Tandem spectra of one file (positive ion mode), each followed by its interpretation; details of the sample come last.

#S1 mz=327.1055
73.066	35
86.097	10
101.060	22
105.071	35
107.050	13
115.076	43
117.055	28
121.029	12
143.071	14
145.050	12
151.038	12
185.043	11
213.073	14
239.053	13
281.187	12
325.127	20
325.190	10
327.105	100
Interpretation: Fragments with one fitting formula: 117.055 C5H9O3+, 115.076 C6H11O2+, 105.071 C8H9+, 101.060 C5H9O2+, 73.066 C4H9O+. No formula scored well. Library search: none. Elutes at 342 s.

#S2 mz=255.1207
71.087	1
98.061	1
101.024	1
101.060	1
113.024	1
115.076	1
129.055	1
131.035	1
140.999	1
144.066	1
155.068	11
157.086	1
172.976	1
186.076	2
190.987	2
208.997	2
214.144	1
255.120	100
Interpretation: Tentative composition C11H20NaO5+. This ion alone may not settle the call. Elutes at 340 s.

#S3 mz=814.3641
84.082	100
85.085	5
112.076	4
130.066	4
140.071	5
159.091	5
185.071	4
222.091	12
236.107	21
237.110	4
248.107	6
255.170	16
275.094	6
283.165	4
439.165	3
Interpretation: Fragments with one fitting formula: 159.091 C10H11N2+, 84.082 C5H10N+. No formula scored well. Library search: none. Elutes at 347 s.

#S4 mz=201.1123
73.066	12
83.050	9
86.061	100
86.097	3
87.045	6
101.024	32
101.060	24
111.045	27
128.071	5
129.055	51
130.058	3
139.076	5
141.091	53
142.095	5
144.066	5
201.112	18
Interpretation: Neutral losses: C2H4O2 to 141.091. The ion is C10H17O4+. Elutes at 353 s.
Ranked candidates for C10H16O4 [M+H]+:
  1,6-dioxacyclododecane-7,12-dione, O=C1CCCCC(=O)OCCCCO1 (10%)
  not listed (90%)

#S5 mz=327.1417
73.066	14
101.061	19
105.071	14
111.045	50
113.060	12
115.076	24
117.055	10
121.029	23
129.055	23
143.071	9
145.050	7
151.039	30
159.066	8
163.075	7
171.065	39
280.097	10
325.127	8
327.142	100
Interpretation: Fragments with one fitting formula: 129.055 C6H9O3+, 115.076 C6H11O2+, 111.045 C6H7O2+, 105.071 C8H9+, 101.061 C5H9O2+. No formula scored well. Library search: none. Elutes at 353 s.

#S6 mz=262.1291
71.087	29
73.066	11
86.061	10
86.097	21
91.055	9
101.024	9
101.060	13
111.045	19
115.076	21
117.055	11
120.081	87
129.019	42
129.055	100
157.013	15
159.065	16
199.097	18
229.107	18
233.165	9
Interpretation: Neutral losses: C6H8O6 to 86.097. Tentative composition C11H20NO6+. This scan alone may not settle the call. Elutes at 341 s.

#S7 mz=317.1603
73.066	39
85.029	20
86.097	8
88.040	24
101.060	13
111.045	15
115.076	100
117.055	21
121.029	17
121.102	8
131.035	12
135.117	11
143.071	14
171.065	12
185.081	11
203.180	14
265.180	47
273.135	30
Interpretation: Fragments with one fitting formula: 117.055 C5H9O3+, 115.076 C6H11O2+, 111.045 C6H7O2+, 88.040 C3H6NO2+, 85.029 C4H5O2+. No formula scored well. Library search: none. Elutes at 340 s.

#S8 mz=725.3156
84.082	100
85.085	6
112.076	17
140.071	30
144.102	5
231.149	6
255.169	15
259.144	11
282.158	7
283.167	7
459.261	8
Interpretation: Fragments with one fitting formula: 144.102 C7H14NO2+, 140.071 C7H10NO2+, 112.076 C6H10NO+, 84.082 C5H10N+. No formula scored well. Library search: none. Elutes at 338 s.

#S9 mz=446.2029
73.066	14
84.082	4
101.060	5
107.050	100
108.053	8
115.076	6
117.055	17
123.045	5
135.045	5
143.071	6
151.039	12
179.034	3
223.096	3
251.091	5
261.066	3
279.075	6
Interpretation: Fragments with one fitting formula: 117.055 C5H9O3+, 115.076 C6H11O2+, 107.050 C7H7O+, 101.060 C5H9O2+. No formula scored well. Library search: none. Elutes at 342 s.

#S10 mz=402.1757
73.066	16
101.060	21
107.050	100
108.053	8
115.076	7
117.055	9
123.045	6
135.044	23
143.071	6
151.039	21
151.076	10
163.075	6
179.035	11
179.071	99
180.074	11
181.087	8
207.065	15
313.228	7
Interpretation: Fragments with one fitting formula: 123.045 C7H7O2+, 117.055 C5H9O3+, 115.076 C6H11O2+, 107.050 C7H7O+, 101.060 C5H9O2+. No formula scored well. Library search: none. Elutes at 355 s.

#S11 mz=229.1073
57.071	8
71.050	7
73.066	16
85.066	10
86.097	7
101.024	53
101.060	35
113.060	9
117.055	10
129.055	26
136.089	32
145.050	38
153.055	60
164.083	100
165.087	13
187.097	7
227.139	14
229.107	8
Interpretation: Tentative composition C11H17O5+. This ion alone may not settle the call. Elutes at 354 s.

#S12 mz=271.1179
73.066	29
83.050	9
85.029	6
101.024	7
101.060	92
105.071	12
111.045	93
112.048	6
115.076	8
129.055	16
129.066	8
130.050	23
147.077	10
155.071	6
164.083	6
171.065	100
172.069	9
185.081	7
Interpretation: Fragments with one fitting formula: 129.055 C6H9O3+, 111.045 C6H7O2+, 105.071 C8H9+, 101.060 C5H9O2+, 73.066 C4H9O+. Formula candidates: C13H19O6+, score 0.72. The first would be C13H18O6 as [M+H]+. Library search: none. Elutes at 342 s.

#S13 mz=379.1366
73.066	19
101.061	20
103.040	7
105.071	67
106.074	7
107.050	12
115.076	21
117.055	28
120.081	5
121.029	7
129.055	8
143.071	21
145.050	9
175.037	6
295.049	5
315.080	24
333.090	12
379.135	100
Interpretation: Fragments with one fitting formula: 117.055 C5H9O3+, 115.076 C6H11O2+, 107.050 C7H7O+, 105.071 C8H9+, 101.061 C5H9O2+. No formula scored well. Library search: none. Elutes at 351 s.

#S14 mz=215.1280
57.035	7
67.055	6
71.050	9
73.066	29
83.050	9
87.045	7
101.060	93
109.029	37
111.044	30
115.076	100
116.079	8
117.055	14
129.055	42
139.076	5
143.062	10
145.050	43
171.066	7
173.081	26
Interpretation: Neutral losses: C3H6 to 173.081. Tentative composition C11H19O4+. Elutes at 338 s.

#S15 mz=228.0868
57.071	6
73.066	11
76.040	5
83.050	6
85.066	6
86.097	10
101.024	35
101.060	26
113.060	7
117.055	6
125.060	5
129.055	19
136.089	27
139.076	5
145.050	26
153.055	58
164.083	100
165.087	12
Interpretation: Neutral losses: C2H5NO2 to 153.055. Fragments with one fitting formula: 129.055 C6H9O3+, 101.060 C5H9O2+, 101.024 C4H5O3+, 86.097 C5H12N+, 73.066 C4H9O+. Formula candidates: C10H14NO5+, score 0.85. The first would be C10H13NO5 as [M+H]+. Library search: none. Elutes at 353 s.

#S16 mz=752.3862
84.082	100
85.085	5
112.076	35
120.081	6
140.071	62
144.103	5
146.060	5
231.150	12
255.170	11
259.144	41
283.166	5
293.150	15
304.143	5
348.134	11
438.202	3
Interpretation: Fragments with one fitting formula: 140.071 C7H10NO2+, 120.081 C8H10N+, 112.076 C6H10NO+, 84.082 C5H10N+. No formula scored well. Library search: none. Elutes at 355 s.

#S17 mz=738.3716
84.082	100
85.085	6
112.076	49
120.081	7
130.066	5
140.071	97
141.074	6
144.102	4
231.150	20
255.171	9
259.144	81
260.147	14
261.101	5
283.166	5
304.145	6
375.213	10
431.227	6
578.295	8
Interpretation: Fragments with one fitting formula: 140.071 C7H10NO2+, 120.081 C8H10N+, 112.076 C6H10NO+, 84.082 C5H10N+. No formula scored well. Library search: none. Elutes at 352 s.

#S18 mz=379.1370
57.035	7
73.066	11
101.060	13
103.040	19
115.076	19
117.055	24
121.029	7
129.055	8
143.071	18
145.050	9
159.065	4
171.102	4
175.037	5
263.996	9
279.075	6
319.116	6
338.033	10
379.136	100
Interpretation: Neutral losses: C2H4O2 to 319.116. Fragments with one fitting formula: 129.055 C6H9O3+, 117.055 C5H9O3+, 115.076 C6H11O2+, 103.040 C4H7O3+, 101.060 C5H9O2+. No formula scored well. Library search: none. Elutes at 340 s.

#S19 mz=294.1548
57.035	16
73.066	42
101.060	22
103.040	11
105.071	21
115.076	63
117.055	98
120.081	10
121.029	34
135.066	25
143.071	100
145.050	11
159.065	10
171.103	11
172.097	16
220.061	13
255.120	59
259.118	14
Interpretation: Neutral losses: H2O + NH3 to 259.118. Ion C12H24NO7+, likely [M+NH4]+ of C12H20O7; structure open. Elutes at 354 s.

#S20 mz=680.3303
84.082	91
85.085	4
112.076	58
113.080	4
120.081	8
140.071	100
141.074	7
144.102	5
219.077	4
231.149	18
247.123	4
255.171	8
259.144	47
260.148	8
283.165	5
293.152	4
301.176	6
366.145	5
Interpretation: Fragments with one fitting formula: 144.102 C7H14NO2+, 140.071 C7H10NO2+, 120.081 C8H10N+, 112.076 C6H10NO+, 84.082 C5H10N+. No formula scored well. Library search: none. Elutes at 340 s.

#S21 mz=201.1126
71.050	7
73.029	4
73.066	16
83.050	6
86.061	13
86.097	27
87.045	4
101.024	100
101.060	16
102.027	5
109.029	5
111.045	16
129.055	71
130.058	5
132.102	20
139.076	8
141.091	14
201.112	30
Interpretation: Neutral losses: C2H4O2 to 141.091. Fragments with one fitting formula: 132.102 C6H14NO2+, 129.055 C6H9O3+, 111.045 C6H7O2+, 101.024 C4H5O3+, 73.066 C4H9O+. No formula scored well. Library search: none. Elutes at 341 s.

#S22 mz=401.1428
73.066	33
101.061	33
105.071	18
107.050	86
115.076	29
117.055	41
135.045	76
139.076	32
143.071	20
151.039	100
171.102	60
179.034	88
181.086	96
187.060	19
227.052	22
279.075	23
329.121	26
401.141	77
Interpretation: Fragments with one fitting formula: 117.055 C5H9O3+, 115.076 C6H11O2+, 107.050 C7H7O+, 105.071 C8H9+, 101.061 C5H9O2+. No formula scored well. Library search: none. Elutes at 340 s.

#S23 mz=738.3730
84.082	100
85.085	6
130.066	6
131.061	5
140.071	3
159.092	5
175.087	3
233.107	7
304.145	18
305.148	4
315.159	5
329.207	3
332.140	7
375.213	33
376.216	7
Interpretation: Fragments with one fitting formula: 130.066 C9H8N+, 84.082 C5H10N+. No formula scored well. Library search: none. Elutes at 342 s.

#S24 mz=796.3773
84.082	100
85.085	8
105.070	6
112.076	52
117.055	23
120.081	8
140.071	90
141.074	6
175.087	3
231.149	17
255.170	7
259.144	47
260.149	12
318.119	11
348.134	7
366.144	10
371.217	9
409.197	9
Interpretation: Fragments with one fitting formula: 140.071 C7H10NO2+, 120.081 C8H10N+, 117.055 C5H9O3+, 112.076 C6H10NO+, 84.082 C5H10N+. No formula scored well. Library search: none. Elutes at 351 s.

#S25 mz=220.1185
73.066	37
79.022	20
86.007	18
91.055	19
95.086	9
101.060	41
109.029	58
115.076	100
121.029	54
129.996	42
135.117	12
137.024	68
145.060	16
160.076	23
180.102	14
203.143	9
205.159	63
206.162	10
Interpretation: Fragments with one fitting formula: 115.076 C6H11O2+, 101.060 C5H9O2+. No formula scored well. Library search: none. Elutes at 340 s.

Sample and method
Organism or sample type: Fusarium fujikuroi
MS platform: Q Exactive
Sample metadata: medium: high-nitrogen ICI medium (60 mM NH4NO3); treatment: unconditioned medium control; material: culture extract
Data set: Fusarium
